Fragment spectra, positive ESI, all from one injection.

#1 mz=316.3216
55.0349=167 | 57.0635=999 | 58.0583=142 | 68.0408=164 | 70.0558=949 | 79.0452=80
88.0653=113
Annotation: Ion formula C19H42NO2+; adduct and structure open. A better scan would help confirm this. Much of the strong signal is not assigned to this ion. Observed at 2.3 min.

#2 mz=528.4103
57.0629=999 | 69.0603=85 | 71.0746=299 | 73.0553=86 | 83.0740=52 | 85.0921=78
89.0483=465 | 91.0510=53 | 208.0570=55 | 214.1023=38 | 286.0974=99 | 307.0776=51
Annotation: Tentative composition C26H58NO9+. A better scan would help confirm this. Much of the strong signal is not assigned to this ion. Observed at 2.3 min.

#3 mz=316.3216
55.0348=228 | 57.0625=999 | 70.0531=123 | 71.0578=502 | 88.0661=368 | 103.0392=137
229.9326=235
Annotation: Ion formula C19H42NO2+; adduct and structure open. A better scan would help confirm this. Much of the strong signal is not assigned to this ion. Observed at 2.3 min.

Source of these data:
Species: Antarctic bacteria
Instrument: Agilent QTOF
Study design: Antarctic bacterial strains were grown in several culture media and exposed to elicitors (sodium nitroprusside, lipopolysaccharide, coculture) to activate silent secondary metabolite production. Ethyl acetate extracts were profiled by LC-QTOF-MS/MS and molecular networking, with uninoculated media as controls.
This injection: medium: CGA
Project: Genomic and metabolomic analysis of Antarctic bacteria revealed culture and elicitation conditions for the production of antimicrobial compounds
